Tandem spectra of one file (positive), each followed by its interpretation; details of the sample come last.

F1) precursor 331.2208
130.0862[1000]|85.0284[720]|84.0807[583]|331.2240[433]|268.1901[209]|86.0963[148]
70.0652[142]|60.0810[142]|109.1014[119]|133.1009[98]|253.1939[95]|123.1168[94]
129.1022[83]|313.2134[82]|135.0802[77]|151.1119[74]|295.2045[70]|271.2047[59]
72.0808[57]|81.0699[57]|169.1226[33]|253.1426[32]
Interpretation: Tentative composition C16H31N2O5+. This scan alone may not settle the call. RT = 2.7 min.
Peak assignments: 60.0810 = C3H10N+; 70.0652 = C4H8N+; 72.0808 = C4H10N+; 81.0699 = C6H9+; 84.0807 = C5H10N+; 85.0284 = C4H5O2+; 86.0963 = C5H12N+; 109.1014 = C8H13+; 123.1168 = C9H15+; 129.1022 = C6H13N2O+; 130.0862 = C6H12NO2+; 133.1009 = C10H13+; 135.0802 = C9H11O+; 151.1119 = C10H15O+; 268.1901 = C15H26NO3+; 331.2240 = C16H31N2O5+ (precursor)
Ranked candidates for C16H30N2O5 [M+H]+: NCCCCC(NC(=O)CCCCCCCCC(=O)O)C(=O)O (in silico): 6%; NC(CCCCNC(=O)CCCCCCCCC(=O)O)C(=O)O (in silico): 4%; none of these: 90%

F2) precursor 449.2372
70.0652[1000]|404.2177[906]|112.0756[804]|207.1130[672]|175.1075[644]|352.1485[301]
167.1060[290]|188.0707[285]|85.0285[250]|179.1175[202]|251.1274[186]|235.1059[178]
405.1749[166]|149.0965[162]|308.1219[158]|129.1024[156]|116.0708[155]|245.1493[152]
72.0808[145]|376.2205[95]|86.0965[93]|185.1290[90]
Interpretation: Tentative composition C22H33N4O6+. RT = 2.7 min.
Peak assignments: 70.0652 = C4H8N+; 72.0808 = C4H10N+; 85.0285 = C4H5O2+; 86.0965 = C5H12N+; 112.0756 = C6H10NO+; 116.0708 = C5H10NO2+; 129.1024 = C6H13N2O+; 149.0965 = C10H13O+; 167.1060 = C10H15O2+; 175.1075 = C7H15N2O3+; 179.1175 = C10H15N2O+; 185.1290 = C9H17N2O2+; 188.0707 = C11H10NO2+; 207.1130 = C11H15N2O2+; 245.1493 = C11H21N2O4+; 251.1274 = C14H19O4+; 404.2177 = C21H30N3O5+

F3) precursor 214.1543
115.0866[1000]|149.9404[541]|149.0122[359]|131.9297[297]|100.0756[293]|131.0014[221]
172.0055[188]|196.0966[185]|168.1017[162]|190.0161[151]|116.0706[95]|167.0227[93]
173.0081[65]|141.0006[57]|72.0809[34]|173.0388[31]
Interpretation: Tentative composition C10H20N3O2+. Some main peaks are unassigned, so the spectrum may be mixed. RT = 2.2 min

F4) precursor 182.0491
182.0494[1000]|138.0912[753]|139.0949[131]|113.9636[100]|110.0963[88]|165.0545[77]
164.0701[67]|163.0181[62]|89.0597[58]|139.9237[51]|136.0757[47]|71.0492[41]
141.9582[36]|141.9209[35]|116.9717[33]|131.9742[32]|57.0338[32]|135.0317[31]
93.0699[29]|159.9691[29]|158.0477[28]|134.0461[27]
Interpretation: Tentative composition C6H8N5S+. This spectrum alone may not be enough to confirm it. RT = 2.5 min

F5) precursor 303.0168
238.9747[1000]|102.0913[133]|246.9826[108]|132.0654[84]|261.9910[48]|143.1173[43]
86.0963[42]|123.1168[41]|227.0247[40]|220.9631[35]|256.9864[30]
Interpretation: Low-mass fragments fit 102.0913 C5H12NO+. RT = 2.4 min

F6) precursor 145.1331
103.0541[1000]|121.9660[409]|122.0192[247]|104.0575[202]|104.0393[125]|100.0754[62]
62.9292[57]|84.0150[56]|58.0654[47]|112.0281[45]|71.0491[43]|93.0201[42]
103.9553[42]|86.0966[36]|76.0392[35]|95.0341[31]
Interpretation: Ion C7H17N2O+, likely [M+H]+ of C7H16N2O; structure open. Some main peaks are unassigned, so the spectrum may be mixed. RT = 2.3 min

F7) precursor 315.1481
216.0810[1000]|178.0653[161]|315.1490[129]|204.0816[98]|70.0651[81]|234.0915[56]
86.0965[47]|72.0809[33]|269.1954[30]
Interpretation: Candidate ion formulas, none certain: C21H19N2O+ (74% of fragment height). The first would be C21H18N2O as [M+H]+. If C21H19N2O+: peaks explained: 234.0915 C16H12NO+, 216.0810 C16H10N+, 204.0816 C15H10N+, 178.0653 C13H8N+, 70.0651 C4H8N+. RT = 2.3 min

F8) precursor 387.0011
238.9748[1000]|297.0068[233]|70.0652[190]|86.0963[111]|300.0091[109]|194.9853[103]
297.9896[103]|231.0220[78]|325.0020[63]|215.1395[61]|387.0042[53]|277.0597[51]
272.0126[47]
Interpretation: Low-mass fragments fit 86.0963 C5H12N+, 70.0652 C4H8N+. Often a marker: 70.0652 (proline immonium); isomers are possible. RT = 2.4 min

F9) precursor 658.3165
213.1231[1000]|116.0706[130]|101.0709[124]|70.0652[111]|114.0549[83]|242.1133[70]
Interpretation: Low-mass fragments fit 116.0706 C5H10NO2+, 114.0549 C5H8NO2+, 101.0709 C4H9N2O+, 70.0652 C4H8N+. RT = 2.6 min

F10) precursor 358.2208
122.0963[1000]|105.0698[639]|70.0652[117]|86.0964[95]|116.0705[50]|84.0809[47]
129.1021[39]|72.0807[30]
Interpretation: Tentative composition C18H32NO6+. RT = 2.5 min.
Peak assignments: 70.0652 = C4H8N+; 84.0809 = C5H10N+; 86.0964 = C5H12N+; 105.0698 = C8H9+; 116.0705 = C5H10NO2+; 122.0963 = C8H12N+
Ranked candidates for C18H31NO6 [M+H]+: CCCOCC(O)C=CC1CCCC(=O)N1CCCCOCC(=O)O: 6%; CCOC(=O)C1OC(COC(=O)C(C)(C)C)C(C)C(C)C1NC(C)=O: 4%; none of these: 90%

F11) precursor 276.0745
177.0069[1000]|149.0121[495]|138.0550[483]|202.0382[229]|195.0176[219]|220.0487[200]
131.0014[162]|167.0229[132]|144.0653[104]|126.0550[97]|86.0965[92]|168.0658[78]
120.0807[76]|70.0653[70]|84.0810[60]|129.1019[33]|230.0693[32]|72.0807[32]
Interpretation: Low-mass fragments fit 168.0658 C8H10NO3+, 144.0653 C6H10NO3+, 138.0550 C7H8NO2+, 126.0550 C6H8NO2+, 120.0807 C8H10N+, 86.0965 C5H12N+, 84.0810 C5H10N+, 70.0653 C4H8N+. Candidate ion formulas, none certain: C7H20NO6P2+ (68% of fragment height). RT = 2.3 min

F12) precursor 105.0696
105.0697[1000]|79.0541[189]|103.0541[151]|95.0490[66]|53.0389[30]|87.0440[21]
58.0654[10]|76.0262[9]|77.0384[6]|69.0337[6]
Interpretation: Composition C8H9+; not identified further. RT = 2.6 min

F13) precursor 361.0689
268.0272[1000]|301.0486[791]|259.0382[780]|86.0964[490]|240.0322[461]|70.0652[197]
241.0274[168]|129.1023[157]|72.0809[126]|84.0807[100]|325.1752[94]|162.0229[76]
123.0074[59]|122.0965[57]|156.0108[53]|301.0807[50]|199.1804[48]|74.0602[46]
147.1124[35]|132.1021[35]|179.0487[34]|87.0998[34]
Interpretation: Mass differences fit C2H4O2 to 301.0486. Candidate ion formulas, none certain: C13H17N2O8S+ (88% of fragment height). The first would be C13H16N2O8S as [M+H]+. If C13H17N2O8S+: fragments: 301.0486 C11H13N2O6S+, 268.0272 C11H10NO5S+, 259.0382 C9H11N2O5S+, 241.0274 C9H9N2O4S+, 240.0322 C10H10NO4S+, 156.0108 C6H6NO2S+, 129.1023 C6H13N2O+, 122.0965 C8H12N+, 86.0964 C5H12N+, 84.0807 C5H10N+, 74.0602 C3H8NO+, 72.0809 C4H10N+, 70.0652 C4H8N+. RT = 2.6 min

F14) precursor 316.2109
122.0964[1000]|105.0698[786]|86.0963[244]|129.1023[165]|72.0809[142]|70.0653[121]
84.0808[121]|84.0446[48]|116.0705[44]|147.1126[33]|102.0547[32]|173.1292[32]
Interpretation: Tentative composition C16H30NO5+. This spectrum alone may not be enough to confirm it. RT = 2.6 min.
Peak assignments: 70.0653 = C4H8N+; 72.0809 = C4H10N+; 84.0446 = C4H6NO+; 84.0808 = C5H10N+; 86.0963 = C5H12N+; 105.0698 = C8H9+; 116.0705 = C5H10NO2+; 122.0964 = C8H12N+

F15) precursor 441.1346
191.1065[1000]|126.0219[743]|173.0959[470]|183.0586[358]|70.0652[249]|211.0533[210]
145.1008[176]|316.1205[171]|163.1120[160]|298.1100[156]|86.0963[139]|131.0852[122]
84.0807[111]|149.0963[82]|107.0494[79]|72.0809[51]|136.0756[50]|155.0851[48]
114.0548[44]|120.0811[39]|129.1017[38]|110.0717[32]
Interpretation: Low-mass fragments fit 163.1120 C11H15O+, 149.0963 C10H13O+, 145.1008 C11H13+, 136.0756 C8H10NO+, 131.0852 C10H11+, 107.0494 C7H7O+, 86.0963 C5H12N+, 84.0807 C5H10N+, 72.0809 C4H10N+, 70.0652 C4H8N+. Often a marker: 70.0652 (proline immonium); isomers are possible. Candidate ion formulas, none certain: C16H29N2O8S2+ (100% of fragment height). RT = 2.8 min

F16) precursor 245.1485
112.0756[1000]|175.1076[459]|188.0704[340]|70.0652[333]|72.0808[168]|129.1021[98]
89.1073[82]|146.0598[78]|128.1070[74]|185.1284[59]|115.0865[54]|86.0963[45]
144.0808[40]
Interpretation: [M+H]+ of C11H20N2O4; probably CCCC(=O)NCCCC(NC(C)=O)C(=O)O or a near isomer. RT = 2.7 min.
Peak assignments: 70.0652 = C4H8N+; 72.0808 = C4H10N+; 86.0963 = C5H12N+; 89.1073 = C4H13N2+; 112.0756 = C6H10NO+; 115.0865 = C5H11N2O+; 128.1070 = C7H14NO+; 129.1021 = C6H13N2O+; 144.0808 = C10H10N+; 146.0598 = C9H8NO+; 175.1076 = C7H15N2O3+; 185.1284 = C9H17N2O2+
Ranked candidates for C11H20N2O4 [M+H]+: CCCC(=O)NCCCC(NC(C)=O)C(=O)O: 24%; CCCC(=O)NC(CCCNC(C)=O)C(=O)O (in silico): 7%; none of these: 69%

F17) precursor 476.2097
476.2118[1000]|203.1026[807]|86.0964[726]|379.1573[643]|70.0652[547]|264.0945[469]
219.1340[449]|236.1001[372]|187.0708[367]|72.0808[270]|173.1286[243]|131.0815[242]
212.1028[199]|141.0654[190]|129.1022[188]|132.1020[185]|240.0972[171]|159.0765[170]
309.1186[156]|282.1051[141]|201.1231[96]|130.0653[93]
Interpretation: Ion C20H31N5NaO7+, likely [M+Na]+ of C20H31N5O7; structure open. Likely class: Polypeptides. This scan alone may not settle the call. RT = 2.7 min.
Peak assignments: 70.0652 = C4H8N+; 72.0808 = C4H10N+; 86.0964 = C5H12N+; 129.1022 = C6H13N2O+; 130.0653 = C9H8N+; 131.0815 = C5H11N2O2+; 132.1020 = C6H14NO2+; 141.0654 = C6H9N2O2+; 159.0765 = C6H11N2O3+; 173.1286 = C8H17N2O2+; 187.0708 = C7H11N2O4+; 201.1231 = C9H17N2O3+; 203.1026 = C8H15N2O4+; 212.1028 = C9H14N3O3+; 219.1340 = C9H19N2O4+; 236.1001 = C9H15N3NaO3+; 240.0972 = C10H14N3O4+; 309.1186 = C13H17N4O5+; 379.1573 = C15H24N4NaO6+; 476.2118 = C20H31N5NaO7+ (precursor)
Ranked candidates for C20H31N5O7 [M+Na]+: NC(=O)CCC(NC(=O)C1CC(O)CN1)C(=O)N1CCCC1C(=O)N1CCCC1C(=O)O (in silico): 10%; CC(=O)NC(C)C(=O)NC(CCC(N)=O)C(=O)N1CCCC1C(=O)N1CCCC1C(=O)O (in silico): 5%; none of these: 85%

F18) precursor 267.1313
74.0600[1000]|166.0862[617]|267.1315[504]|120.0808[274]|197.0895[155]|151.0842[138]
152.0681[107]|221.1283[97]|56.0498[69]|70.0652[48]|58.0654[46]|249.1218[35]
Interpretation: Low-mass fragments fit 74.0600 C3H8NO+, 56.0498 C3H6N+. RT = 2.7 min

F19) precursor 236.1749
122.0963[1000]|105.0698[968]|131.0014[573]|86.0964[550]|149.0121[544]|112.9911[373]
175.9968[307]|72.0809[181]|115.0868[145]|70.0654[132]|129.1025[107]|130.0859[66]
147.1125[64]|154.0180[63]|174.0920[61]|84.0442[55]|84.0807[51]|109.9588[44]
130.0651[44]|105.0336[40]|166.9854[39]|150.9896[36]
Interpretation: Tentative composition C13H22N3O+. Another ion of the same compound would help confirm this. RT = 2.5 min.
Peak assignments: 70.0654 = C4H8N+; 72.0809 = C4H10N+; 84.0442 = C4H6NO+; 84.0807 = C5H10N+; 86.0964 = C5H12N+; 105.0698 = C8H9+; 115.0868 = C5H11N2O+; 122.0963 = C8H12N+; 129.1025 = C6H13N2O+

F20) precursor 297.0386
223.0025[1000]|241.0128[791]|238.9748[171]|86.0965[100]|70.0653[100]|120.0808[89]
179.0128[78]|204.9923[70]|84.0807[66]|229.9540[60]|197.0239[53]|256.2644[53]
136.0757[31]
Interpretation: Low-mass fragments fit 120.0808 C8H10N+, 86.0965 C5H12N+, 84.0807 C5H10N+, 70.0653 C4H8N+. Candidate ion formulas, none certain: C8H15N2O6P2+ (85% of fragment height). RT = 2.4 min

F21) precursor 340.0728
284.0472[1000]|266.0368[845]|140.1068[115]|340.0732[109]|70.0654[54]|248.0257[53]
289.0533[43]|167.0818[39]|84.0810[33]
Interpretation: Low-mass fragments fit 70.0654 C4H8N+. Candidate ion formulas, none certain: C18H15NO4P+ (80% of fragment height). RT = 2.4 min

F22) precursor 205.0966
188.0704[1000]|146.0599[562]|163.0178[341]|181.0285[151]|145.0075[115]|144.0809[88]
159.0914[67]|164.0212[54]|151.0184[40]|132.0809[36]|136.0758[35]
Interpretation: Likely Tryptophan, NC(Cc1c[nH]c2ccccc12)C(=O)O (C11H12N2O2, [M+H]+). Likely class: Indoles and derivatives. RT = 2.7 min.
Peak assignments: 144.0809 = C10H10N+; 146.0599 = C9H8NO+; 159.0914 = C10H11N2+ tryptophan immonium; 188.0704 = C11H10NO2+
Ranked candidates for C11H12N2O2 [M+H]+: Tryptophan, NC(Cc1c[nH]c2ccccc12)C(=O)O: 80%; none of these: 20%

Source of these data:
Sample origin: Panthera pardus
Instrument: Q Exactive
Study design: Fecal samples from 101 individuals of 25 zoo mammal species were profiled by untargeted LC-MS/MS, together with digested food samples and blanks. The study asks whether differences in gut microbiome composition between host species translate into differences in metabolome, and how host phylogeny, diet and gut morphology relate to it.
Method: LC-MS/MS, Q Exactive, DDA
Extract: 50% methanol
Material: feces
Title: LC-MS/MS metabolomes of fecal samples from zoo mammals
